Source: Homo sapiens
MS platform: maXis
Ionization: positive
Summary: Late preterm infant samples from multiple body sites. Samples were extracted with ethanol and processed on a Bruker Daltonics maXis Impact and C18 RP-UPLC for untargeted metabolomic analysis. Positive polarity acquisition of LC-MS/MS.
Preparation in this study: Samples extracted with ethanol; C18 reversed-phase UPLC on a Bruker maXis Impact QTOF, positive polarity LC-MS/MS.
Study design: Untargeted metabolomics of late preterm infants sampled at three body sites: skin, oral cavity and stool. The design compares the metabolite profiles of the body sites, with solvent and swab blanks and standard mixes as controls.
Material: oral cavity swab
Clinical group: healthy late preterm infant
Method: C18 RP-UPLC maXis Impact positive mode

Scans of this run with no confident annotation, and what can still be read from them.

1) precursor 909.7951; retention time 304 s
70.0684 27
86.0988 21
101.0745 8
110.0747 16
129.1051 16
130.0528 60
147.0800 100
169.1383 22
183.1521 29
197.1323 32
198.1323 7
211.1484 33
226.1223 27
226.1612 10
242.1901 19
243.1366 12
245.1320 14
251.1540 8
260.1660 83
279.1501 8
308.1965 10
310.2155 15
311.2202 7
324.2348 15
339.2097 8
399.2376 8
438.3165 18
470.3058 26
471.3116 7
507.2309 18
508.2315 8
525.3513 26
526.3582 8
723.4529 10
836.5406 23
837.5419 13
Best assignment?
Fragments with one fitting formula: 129.1051 C6H13N2O+, 86.0988 C5H12N+. Commonly read as 86.0988 (leucine or isoleucine immonium), though other structures fit.

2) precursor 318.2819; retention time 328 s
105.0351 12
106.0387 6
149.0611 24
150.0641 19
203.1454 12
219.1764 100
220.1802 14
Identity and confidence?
Formula candidates: C21H36NO+ (score 0.37, explains 48%).

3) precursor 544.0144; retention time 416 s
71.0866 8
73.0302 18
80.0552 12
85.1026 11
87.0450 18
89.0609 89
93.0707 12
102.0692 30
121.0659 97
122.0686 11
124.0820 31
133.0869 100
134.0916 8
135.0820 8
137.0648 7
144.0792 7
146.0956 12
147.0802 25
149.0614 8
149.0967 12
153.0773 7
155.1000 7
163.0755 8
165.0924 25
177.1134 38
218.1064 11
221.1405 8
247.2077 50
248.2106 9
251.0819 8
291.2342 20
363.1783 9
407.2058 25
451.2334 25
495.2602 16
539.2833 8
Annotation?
Fragments with one fitting formula: 89.0609 C4H9O2+, 87.0450 C4H7O2+, 85.1026 C6H13+, 73.0302 C3H5O2+, 71.0866 C5H11+. Commonly read as 89.0609 (polyethylene glycol unit), though other structures fit.

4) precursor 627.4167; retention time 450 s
89.0605 5 C4H9O2+
103.0424 8
133.0878 17 C6H13O3+
147.0691 6
160.0463 5
177.1151 12 C8H17O4+
178.1181 4
246.0110 7
302.0739 7
307.2705 4
325.2028 100
326.2083 19
327.2028 5 C14H31O8+
330.1080 5
358.1385 8
386.1670 4
413.2733 9
413.7746 7
414.1963 5
415.2658 5 C20H40NaO7+
442.2333 8
513.1974 4
591.3889 14
611.4806 6
624.0396 25
What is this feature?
Ion formula probably C32H60NaO10+. This scan alone may not settle the call.
